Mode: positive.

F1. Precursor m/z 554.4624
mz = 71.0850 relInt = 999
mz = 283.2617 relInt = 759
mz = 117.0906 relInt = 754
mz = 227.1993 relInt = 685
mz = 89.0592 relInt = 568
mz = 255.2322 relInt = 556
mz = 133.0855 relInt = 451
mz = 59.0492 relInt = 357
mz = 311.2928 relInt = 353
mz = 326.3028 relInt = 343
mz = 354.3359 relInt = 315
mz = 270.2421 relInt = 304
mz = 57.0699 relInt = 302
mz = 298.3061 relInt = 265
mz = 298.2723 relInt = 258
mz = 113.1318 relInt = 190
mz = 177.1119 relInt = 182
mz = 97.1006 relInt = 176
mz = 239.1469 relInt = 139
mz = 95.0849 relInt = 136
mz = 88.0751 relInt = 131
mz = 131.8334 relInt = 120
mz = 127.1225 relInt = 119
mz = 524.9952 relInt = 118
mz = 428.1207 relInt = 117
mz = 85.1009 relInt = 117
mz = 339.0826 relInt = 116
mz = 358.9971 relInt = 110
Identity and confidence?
Composition C29H64NO8+; not identified further. Class: Organooxygen compounds. This scan alone may not settle the call. Elutes at 10.8 min.
Peak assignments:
57.0699 = C4H9+
59.0492 = C3H7O+
71.0850 = C5H11+
85.1009 = C6H13+
95.0849 = C7H11+
97.1006 = C7H13+
113.1318 = C8H17+
117.0906 = C6H13O2+
227.1993 = C14H27O2+
239.1469 = C10H23O6+
270.2421 = C16H32NO2+
283.2617 = C18H35O2+
298.2723 = C18H36NO2+

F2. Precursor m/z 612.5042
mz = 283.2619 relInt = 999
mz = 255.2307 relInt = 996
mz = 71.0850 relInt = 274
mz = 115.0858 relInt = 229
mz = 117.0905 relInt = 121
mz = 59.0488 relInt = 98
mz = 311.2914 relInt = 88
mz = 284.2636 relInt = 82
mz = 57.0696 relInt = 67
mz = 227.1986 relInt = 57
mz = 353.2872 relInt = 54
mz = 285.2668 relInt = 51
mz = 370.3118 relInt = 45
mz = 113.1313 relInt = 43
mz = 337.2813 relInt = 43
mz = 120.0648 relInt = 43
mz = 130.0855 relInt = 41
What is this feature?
Ion C32H70NO9+, likely [M+NH4]+ of C32H66O9; structure open. Class: Organooxygen compounds. This scan alone may not settle the call. Elutes at 10.9 min.
Peak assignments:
57.0696 = C4H9+
59.0488 = C3H7O+
71.0850 = C5H11+
113.1313 = C8H17+
117.0905 = C6H13O2+
227.1986 = C14H27O2+
255.2307 = C16H31O2+
283.2619 = C18H35O2+
Candidates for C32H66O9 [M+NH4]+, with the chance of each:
CCCCCCCCOCC(C)OCC(C)OCC(C)OCC(C)OCC(C)OCC(C)OCC(C)OCC(C)O (in silico) (0.10)
CCCCC(CC)COCC(C)OCC(C)OCC(C)OCC(C)OCC(C)OCC(C)OCC(C)OCC(C)O (in silico) (0.05)
not listed (0.85)

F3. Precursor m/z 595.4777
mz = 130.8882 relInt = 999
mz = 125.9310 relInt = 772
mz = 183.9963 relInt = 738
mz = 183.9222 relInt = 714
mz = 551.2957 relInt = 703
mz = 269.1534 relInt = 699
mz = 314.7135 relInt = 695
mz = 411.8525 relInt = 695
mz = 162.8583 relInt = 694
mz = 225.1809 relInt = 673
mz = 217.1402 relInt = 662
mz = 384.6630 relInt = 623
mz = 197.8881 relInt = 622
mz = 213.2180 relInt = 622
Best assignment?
Best ion formula, uncertain: C32H67O9+. This scan alone may not settle the call. Elutes at 10.9 min.

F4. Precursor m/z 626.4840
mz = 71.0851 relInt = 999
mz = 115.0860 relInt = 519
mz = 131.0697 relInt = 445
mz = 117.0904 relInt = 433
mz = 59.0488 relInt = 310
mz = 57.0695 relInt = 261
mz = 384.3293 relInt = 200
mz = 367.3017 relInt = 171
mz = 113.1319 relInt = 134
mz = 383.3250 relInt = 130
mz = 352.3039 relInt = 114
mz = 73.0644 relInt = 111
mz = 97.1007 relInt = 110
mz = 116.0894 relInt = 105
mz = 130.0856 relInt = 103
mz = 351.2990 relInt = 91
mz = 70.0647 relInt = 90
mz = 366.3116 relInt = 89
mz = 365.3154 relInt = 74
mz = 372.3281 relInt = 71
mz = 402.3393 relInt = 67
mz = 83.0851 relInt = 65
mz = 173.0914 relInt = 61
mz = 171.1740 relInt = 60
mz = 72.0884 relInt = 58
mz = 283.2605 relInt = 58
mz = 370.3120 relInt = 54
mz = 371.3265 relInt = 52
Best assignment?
Ion C32H68NO10+, likely [M+NH4]+ of C32H64O10; structure open. Elutes at 11.0 min.
Peak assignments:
57.0695 = C4H9+
59.0488 = C3H7O+
71.0851 = C5H11+
73.0644 = C4H9O+
83.0851 = C6H11+
97.1007 = C7H13+
113.1319 = C8H17+
117.0904 = C6H13O2+
131.0697 = C6H11O3+
171.1740 = C11H23O+

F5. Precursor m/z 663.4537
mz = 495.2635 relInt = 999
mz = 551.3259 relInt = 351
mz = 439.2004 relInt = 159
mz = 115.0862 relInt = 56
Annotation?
[M+H]+ of C42H63O4P, probably Tris(2,4-di-tert-butylphenyl)phosphate, CC(C)(C)c1ccc(OP(=O)(Oc2ccc(C(C)(C)C)cc2C(C)(C)C)Oc2ccc(C(C)(C)C)cc2C(C)(C)C)c(C(C)(C)C)c1. Class: Organic phosphoric acids and derivatives. Elutes at 11.0 min.
Peak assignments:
439.2004 = C26H32O4P+
495.2635 = C30H40O4P+
551.3259 = C34H48O4P+
Candidates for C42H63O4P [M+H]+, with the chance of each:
Tris(2,4-di-tert-butylphenyl)phosphate, CC(C)(C)c1ccc(OP(=O)(Oc2ccc(C(C)(C)C)cc2C(C)(C)C)Oc2ccc(C(C)(C)C)cc2C(C)(C)C)c(C(C)(C)C)c1 (0.78)
tris(3,5-ditert-butylphenyl) phosphate, CC(C)(C)c1cc(OP(=O)(Oc2cc(C(C)(C)C)cc(C(C)(C)C)c2)Oc2cc(C(C)(C)C)cc(C(C)(C)C)c2)cc(C(C)(C)C)c1 (0.04)
not listed (0.18)

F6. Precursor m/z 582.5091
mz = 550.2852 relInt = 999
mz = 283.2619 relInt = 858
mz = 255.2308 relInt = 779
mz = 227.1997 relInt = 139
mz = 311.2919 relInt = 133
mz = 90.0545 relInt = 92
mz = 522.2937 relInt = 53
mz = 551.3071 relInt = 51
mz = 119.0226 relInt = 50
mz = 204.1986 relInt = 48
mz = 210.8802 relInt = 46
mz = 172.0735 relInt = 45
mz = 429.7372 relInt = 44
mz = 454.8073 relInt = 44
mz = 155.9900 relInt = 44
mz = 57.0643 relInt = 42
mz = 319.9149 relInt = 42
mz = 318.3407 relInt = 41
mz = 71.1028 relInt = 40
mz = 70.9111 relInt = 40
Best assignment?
Best ion formula, uncertain: C35H68NO5+. Elutes at 11.4 min.
Peak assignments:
90.0545 = C3H8NO2+
227.1997 = C14H27O2+
255.2308 = C16H31O2+
283.2619 = C18H35O2+
311.2919 = C20H39O2+

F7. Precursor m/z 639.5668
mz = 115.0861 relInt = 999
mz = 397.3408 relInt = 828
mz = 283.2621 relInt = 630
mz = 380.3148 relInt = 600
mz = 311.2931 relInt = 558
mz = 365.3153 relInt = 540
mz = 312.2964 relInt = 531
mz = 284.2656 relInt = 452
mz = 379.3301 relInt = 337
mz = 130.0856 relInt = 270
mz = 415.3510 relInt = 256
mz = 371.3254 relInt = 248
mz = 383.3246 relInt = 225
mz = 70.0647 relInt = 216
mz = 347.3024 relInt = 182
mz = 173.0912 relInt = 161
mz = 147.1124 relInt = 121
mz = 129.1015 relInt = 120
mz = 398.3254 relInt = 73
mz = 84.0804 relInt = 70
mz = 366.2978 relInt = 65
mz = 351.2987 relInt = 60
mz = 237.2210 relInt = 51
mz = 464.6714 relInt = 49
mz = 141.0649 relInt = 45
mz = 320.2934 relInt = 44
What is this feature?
Tentatively 5-amino-2-(7-icosanoyloxytridecanoylamino)pentanoic acid, CCCCCCCCCCCCCCCCCCCC(=O)OC(CCCCCC)CCCCCC(=O)NC(CCCN)C(=O)O or a related isomer (C38H74N2O5, [M+H]+). Class: Carboxylic acids and derivatives. Elutes at 11.5 min.
Peak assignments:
70.0647 = C4H8N+
84.0804 = C5H10N+
115.0861 = C5H11N2O+
129.1015 = C6H13N2O+
130.0856 = C6H12NO2+
141.0649 = C6H9N2O2+
147.1124 = C6H15N2O2+
173.0912 = C7H13N2O3+
237.2210 = C16H29O+
283.2621 = C18H35O2+
311.2931 = C20H39O2+
320.2934 = C21H38NO+
351.2987 = C21H39N2O2+
365.3153 = C22H41N2O2+
366.2978 = C22H40NO3+
371.3254 = C21H43N2O3+
379.3301 = C23H43N2O2+
380.3148 = C23H42NO3+
383.3246 = C22H43N2O3+
397.3408 = C23H45N2O3+
398.3254 = C23H44NO4+
415.3510 = C23H47N2O4+

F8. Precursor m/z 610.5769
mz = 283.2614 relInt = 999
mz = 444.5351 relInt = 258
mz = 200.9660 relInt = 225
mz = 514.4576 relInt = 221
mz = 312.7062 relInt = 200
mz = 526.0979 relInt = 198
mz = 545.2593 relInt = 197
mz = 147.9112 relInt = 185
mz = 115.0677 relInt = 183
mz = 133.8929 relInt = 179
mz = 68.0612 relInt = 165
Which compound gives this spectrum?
Best ion formula, uncertain: C38H76NO4+. Elutes at 11.7 min.

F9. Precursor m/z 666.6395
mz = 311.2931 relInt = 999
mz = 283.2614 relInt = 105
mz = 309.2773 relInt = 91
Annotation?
Best ion formula, uncertain: C42H84NO4+. Elutes at 11.7 min.
Peak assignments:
283.2614 = C18H35O2+
309.2773 = C20H37O2+
311.2931 = C20H39O2+
Candidates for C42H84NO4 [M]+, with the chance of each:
dimethylbis[2-(octadecanoyloxy)ethyl]azanium, CCCCCCCCCCCCCCCCCC(=O)OCC[N+](C)(C)CCOC(=O)CCCCCCCCCCCCCCCCC (0.30)
not listed (0.70)

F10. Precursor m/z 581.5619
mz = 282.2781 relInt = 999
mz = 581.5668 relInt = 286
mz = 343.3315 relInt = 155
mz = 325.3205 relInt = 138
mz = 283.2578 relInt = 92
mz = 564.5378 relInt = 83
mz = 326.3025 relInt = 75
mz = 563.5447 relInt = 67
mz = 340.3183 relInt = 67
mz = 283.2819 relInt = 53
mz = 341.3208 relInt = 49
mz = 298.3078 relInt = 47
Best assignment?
Tentatively CCCCCCCCCCCCCCCC(=O)NCCN(CCO)C(=O)CCCCCCCCCCCCCCC or a related isomer (C36H72N2O3, [M+H]+). Class: Fatty Acyls. Elutes at 11.8 min.
Peak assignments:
282.2781 = C18H36NO+
325.3205 = C20H41N2O+
340.3183 = C21H42NO2+
Candidates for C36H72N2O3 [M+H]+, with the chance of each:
CCCCCCCCCCCCCCCC(=O)NCCN(CCO)C(=O)CCCCCCCCCCCCCCC (0.55)
not listed (0.45)

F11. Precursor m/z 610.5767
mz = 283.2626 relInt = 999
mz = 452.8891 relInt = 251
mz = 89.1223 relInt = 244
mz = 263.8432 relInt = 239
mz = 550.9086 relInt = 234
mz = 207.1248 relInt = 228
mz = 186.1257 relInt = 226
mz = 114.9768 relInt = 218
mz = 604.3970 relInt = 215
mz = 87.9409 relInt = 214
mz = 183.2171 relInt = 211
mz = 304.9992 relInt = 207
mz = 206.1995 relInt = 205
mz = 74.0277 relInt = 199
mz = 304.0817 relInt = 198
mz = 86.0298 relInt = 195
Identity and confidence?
Best ion formula, uncertain: C38H76NO4+. Elutes at 11.9 min.

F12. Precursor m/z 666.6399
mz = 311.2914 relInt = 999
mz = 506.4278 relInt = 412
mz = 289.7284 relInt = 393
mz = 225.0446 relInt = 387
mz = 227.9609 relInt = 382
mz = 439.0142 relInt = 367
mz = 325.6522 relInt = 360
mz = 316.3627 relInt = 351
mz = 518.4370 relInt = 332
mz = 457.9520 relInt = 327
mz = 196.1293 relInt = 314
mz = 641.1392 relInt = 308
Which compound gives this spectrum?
Best ion formula, uncertain: C42H84NO4+. Much of the strong signal is not assigned to this ion. Elutes at 11.9 min.

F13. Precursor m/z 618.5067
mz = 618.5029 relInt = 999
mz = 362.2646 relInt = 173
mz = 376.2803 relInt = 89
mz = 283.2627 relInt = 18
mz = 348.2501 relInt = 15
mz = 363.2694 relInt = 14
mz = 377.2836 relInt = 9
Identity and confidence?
Ion C36H69NNaO5+, likely [M+Na]+ of C36H69NO5; structure open. Class: Carboxylic acids and derivatives. Elutes at 12.0 min.
Peak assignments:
348.2501 = C19H35NNaO3+
362.2646 = C20H37NNaO3+
376.2803 = C21H39NNaO3+
618.5029 = C36H69NNaO5+ (precursor)
Candidates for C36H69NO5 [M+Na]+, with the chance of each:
2-(3-hexadecanoyloxyoctadecanoylamino)acetic acid, CCCCCCCCCCCCCCCC(=O)OC(CCCCCCCCCCCCCCC)CC(=O)NCC(=O)O (0.19)
not listed (0.81)

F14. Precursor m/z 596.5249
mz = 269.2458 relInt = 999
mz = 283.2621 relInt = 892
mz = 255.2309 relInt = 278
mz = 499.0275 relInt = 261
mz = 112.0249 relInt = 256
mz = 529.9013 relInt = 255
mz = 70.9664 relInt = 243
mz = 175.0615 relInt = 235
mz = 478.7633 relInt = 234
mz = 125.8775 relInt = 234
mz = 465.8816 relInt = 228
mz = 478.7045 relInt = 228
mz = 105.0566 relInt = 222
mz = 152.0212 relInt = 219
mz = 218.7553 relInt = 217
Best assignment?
Best ion formula, uncertain: C36H70NO5+. Elutes at 12.0 min.

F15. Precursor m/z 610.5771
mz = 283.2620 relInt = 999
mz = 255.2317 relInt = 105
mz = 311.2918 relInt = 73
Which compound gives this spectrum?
Best ion formula, uncertain: C38H76NO4+. Elutes at 12.1 min.
Peak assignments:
283.2620 = C18H35O2+
Candidates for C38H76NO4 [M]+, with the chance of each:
bis(2-hexadecanoyloxyethyl)-dimethylazanium, CCCCCCCCCCCCCCCC(=O)OCC[N+](C)(C)CCOC(=O)CCCCCCCCCCCCCCC (0.36)
not listed (0.64)

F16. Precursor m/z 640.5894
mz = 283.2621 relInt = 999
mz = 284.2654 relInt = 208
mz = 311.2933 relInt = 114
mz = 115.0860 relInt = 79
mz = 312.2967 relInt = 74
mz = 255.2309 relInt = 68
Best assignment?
Best ion formula, uncertain: C39H78NO5+. Elutes at 12.1 min.
Peak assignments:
255.2309 = C16H31O2+
283.2621 = C18H35O2+
311.2933 = C20H39O2+

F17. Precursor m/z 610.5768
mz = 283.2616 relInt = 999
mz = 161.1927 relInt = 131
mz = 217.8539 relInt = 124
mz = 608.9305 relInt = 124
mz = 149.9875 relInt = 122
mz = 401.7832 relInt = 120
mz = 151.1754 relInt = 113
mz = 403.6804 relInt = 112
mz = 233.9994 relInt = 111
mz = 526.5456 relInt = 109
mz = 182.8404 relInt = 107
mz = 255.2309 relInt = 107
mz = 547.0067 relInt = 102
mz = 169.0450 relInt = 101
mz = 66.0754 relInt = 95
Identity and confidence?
Best ion formula, uncertain: C38H76NO4+. Elutes at 12.1 min.

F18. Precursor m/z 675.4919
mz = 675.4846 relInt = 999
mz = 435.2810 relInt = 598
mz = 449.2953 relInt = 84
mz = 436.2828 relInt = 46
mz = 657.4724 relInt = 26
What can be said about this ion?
Tentatively CC(C)CCCCCCCC=CCCC(=O)OC(CCCCCCCCCCCC(C)C)CC(=O)NCC(=O)NC(CO)C(=O)O or a related isomer (C37H68N2O7, [M+Na]+). Class: Carboxylic acids and derivatives. This scan alone may not settle the call. Elutes at 12.3 min.
Peak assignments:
435.2810 = C22H40N2NaO5+
449.2953 = C23H42N2NaO5+
675.4846 = C37H68N2NaO7+ (precursor)
Candidates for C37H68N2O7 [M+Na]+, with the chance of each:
CC(C)CCCCCCCC=CCCC(=O)OC(CCCCCCCCCCCC(C)C)CC(=O)NCC(=O)NC(CO)C(=O)O (0.37)
CCCCCC=CCCCCCCCC(=O)OC(CCCCCCCC)CCCCCCCC(=O)NCC(=O)NC(CO)C(=O)O (0.09)
CCCCCC=CCCCCCCCC(=O)OC(CCCCCCC)CCCCCCCCC(=O)NCC(=O)NC(CO)C(=O)O (in silico) (0.04)
not listed (0.50)

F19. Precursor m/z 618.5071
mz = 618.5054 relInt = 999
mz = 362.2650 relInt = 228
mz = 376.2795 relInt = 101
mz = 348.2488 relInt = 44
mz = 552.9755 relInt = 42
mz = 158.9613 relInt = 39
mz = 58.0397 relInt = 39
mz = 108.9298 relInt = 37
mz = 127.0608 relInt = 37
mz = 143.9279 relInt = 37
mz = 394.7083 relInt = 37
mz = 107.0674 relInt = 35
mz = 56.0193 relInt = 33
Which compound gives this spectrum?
Ion C36H69NNaO5+, likely [M+Na]+ of C36H69NO5; structure open. Class: Carboxylic acids and derivatives. This scan alone may not settle the call. Elutes at 12.3 min.
Peak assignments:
348.2488 = C19H35NNaO3+
362.2650 = C20H37NNaO3+
376.2795 = C21H39NNaO3+
618.5054 = C36H69NNaO5+ (precursor)
Candidates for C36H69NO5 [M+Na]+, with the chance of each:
2-(3-hexadecanoyloxyoctadecanoylamino)acetic acid, CCCCCCCCCCCCCCCC(=O)OC(CCCCCCCCCCCCCCC)CC(=O)NCC(=O)O (0.15)
not listed (0.85)

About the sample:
Source given for the study: environmental samples
Instrument: LTQ Orbitrap Elite
Preparation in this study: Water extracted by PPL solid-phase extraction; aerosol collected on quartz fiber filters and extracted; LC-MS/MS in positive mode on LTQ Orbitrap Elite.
Extract: PPL solid-phase extraction
Method: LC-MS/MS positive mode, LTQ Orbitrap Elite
Site: Tijuana River
Setting: river water (Tijuana River)
Material: seawater or river water
Latitude and longitude as deposited: 32.55 N, 117.08 W
Data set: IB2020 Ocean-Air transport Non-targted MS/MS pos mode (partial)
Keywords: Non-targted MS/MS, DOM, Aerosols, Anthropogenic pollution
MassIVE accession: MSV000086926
